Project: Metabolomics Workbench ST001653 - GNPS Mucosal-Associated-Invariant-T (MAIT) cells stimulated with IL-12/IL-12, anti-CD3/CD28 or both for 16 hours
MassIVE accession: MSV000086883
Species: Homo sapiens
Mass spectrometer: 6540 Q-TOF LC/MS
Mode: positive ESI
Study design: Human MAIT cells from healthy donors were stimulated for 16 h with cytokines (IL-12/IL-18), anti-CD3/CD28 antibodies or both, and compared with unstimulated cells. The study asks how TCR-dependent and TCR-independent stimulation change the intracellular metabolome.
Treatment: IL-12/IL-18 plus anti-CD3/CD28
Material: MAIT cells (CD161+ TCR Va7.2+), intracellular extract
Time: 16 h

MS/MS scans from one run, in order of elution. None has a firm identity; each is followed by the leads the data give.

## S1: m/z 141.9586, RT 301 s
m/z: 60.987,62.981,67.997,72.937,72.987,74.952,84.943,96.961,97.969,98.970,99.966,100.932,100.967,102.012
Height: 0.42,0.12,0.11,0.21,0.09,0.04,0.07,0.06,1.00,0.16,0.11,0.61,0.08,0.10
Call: Likely inorganic or metal-containing ion. Estimated probability 0.80.

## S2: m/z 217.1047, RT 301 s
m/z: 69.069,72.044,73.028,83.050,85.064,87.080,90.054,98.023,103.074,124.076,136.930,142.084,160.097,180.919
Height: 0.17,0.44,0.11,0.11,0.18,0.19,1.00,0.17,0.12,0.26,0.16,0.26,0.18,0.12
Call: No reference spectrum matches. No confident formula. Small ions: 160.097 C7H14NO3+, 73.028 C3H5O2+, 72.044 C3H6NO+, 69.069 C5H9+.

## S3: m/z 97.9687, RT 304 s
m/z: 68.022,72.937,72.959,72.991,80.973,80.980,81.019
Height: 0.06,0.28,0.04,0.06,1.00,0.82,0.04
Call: Likely inorganic or metal-containing ion. Estimated probability 0.65.

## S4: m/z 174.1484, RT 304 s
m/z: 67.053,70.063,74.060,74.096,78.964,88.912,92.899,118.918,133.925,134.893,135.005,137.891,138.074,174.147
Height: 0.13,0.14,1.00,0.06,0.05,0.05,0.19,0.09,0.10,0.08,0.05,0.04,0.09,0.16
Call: Tentatively CC1(C)CC(O)CC(C)(C)N1O (C9H19NO2, [M+H]+). Estimated probability 0.56.
Peaks:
- 74.060 C3H8NO+
- 74.096 C4H12N+
Candidates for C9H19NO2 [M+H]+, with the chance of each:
- CC1(C)CC(O)CC(C)(C)N1O (0.56)
- 3,3,7,7-tetramethyloxazepan-5-ol, CC1(C)CC(O)CC(C)(C)ON1 (0.06)
- 1-hydroxy-2,2,6,6-tetramethylpiperidin-3-ol, CC1(C)CCC(O)C(C)(C)N1O (0.04)
- not listed (0.34)

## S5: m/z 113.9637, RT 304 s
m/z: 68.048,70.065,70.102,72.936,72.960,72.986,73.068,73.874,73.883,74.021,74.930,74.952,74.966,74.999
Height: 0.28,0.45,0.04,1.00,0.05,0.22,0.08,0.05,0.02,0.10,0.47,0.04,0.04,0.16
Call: Likely inorganic or metal-containing ion. A better scan would help confirm this. Estimated probability 0.76.

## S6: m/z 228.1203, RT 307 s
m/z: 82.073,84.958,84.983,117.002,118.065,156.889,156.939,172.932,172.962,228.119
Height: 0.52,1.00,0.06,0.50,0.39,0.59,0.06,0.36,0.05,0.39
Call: Ion formula probably C9H19NNaO4+. This ion alone may not settle the call. Much of the strong signal is not assigned to this ion.

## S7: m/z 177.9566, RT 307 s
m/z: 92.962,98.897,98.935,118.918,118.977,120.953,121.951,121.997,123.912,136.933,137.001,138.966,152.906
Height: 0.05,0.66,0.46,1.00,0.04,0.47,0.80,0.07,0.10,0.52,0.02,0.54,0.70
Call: Likely inorganic or metal-containing ion. Estimated probability 0.65.

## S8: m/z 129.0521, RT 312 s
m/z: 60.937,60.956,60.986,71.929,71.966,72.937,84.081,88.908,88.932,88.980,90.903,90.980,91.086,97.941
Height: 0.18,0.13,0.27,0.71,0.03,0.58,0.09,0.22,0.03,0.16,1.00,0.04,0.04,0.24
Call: Likely inorganic or metal-containing ion. Estimated probability 0.80.

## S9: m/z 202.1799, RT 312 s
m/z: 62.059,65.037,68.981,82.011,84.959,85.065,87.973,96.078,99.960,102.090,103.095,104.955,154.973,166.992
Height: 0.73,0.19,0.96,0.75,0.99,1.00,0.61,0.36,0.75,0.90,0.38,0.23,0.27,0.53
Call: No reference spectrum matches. No confident formula. Small ions: 85.065 C5H9O+, 62.059 C2H8NO+.

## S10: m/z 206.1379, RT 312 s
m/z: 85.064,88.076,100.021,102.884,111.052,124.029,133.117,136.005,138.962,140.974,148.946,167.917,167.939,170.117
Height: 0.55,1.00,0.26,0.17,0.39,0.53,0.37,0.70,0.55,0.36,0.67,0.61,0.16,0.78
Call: Ion formula probably C9H20NO4+. A better scan would help confirm this. Much of the strong signal is not assigned to this ion.

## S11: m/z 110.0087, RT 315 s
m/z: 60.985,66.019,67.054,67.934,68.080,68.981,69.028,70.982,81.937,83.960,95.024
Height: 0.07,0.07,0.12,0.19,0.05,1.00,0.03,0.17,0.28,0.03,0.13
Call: Likely inorganic or metal-containing ion. A better scan would help confirm this. Estimated probability 0.78.

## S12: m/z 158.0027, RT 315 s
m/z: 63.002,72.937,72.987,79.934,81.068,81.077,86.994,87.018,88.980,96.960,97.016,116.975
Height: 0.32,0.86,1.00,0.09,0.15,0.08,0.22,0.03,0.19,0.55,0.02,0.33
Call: Likely inorganic or metal-containing ion. Estimated probability 0.80.

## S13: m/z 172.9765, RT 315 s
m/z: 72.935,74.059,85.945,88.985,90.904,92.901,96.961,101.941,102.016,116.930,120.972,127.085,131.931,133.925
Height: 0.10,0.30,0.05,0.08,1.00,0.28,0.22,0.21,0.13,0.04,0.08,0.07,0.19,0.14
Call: Likely inorganic or metal-containing ion. Estimated probability 0.80.

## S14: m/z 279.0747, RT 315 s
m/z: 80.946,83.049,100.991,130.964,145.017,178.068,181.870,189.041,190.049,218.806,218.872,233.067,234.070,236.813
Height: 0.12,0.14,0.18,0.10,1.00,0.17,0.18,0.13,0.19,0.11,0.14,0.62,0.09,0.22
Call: Likely metal adduct ion. A better scan would help confirm this. Estimated probability 0.80.

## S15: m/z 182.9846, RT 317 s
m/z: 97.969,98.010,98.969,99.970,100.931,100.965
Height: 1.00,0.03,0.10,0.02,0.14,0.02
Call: Likely inorganic or metal-containing ion. Estimated probability 0.80.

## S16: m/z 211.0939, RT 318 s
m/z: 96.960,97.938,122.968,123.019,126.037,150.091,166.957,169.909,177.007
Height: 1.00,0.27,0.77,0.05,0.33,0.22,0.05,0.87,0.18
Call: Ion formula probably C9H16NaO4+. This ion alone may not settle the call. Much of the strong signal is not assigned to this ion.

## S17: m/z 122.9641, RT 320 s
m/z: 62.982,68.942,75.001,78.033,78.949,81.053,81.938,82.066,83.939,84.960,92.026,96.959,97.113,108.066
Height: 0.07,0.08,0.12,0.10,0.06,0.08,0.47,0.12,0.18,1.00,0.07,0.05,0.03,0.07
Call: Likely inorganic or metal-containing ion. Estimated probability 0.80.

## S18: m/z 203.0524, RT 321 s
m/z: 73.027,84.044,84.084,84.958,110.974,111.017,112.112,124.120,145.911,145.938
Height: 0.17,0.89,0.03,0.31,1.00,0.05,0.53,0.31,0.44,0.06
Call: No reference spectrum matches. No confident formula. Small ions: 84.044 C4H6NO+. Often a marker: 84.044 (glutamate or glutamine fragment); isomers are possible.

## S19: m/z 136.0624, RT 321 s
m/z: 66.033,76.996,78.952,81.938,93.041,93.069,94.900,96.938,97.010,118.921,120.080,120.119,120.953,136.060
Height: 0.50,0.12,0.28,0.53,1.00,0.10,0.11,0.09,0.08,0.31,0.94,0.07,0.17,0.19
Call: The ion is C5H6N5+. A better scan would help confirm this. Much of the strong signal is not assigned to this ion.

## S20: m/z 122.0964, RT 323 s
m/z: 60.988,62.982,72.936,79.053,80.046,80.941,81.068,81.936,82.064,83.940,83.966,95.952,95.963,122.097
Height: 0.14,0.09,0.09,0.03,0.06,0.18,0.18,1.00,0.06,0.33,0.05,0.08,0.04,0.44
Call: Ion formula probably C8H12N+. Much of the strong signal is not assigned to this ion.

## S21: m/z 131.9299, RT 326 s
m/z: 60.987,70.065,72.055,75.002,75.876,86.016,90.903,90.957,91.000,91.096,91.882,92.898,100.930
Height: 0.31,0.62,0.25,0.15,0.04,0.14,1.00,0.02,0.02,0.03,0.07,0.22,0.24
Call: Likely inorganic or metal-containing ion. Estimated probability 0.80.

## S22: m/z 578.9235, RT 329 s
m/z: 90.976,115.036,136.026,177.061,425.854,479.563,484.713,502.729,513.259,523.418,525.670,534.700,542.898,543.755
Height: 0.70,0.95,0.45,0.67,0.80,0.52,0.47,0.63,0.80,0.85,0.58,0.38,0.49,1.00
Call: Likely inorganic or metal-containing ion. Estimated probability 0.65.

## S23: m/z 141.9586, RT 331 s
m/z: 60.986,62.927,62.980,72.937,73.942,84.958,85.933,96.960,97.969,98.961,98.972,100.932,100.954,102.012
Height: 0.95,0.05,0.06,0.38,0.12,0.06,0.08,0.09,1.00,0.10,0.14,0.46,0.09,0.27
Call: Likely inorganic or metal-containing ion. Estimated probability 0.80.

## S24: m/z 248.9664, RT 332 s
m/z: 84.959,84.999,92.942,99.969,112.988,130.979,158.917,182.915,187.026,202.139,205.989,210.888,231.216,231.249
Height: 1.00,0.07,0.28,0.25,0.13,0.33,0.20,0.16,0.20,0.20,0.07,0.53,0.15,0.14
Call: Likely inorganic or metal-containing ion. Estimated probability 0.65.

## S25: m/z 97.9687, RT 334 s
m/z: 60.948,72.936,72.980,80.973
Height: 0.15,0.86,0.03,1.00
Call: Likely inorganic or metal-containing ion. Estimated probability 0.80.

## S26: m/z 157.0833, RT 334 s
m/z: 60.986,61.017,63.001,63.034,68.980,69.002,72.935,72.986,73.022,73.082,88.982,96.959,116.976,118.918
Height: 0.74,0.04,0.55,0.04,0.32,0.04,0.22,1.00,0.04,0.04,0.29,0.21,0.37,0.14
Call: Likely inorganic or metal-containing ion. A better scan would help confirm this. Estimated probability 0.78.

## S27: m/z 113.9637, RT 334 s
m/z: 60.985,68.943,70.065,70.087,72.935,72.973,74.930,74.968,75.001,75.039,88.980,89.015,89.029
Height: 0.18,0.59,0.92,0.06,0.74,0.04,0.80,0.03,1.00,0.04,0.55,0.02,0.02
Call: Likely inorganic or metal-containing ion. A better scan would help confirm this. Estimated probability 0.75.

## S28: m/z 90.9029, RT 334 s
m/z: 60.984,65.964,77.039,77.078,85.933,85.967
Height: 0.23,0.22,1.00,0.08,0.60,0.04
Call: Likely inorganic or metal-containing ion. Estimated probability 0.65.

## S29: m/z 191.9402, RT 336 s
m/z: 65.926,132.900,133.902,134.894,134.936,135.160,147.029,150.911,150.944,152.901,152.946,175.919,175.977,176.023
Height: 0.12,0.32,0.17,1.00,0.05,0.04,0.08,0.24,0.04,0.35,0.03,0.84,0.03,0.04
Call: Likely inorganic or metal-containing ion. Estimated probability 0.65.
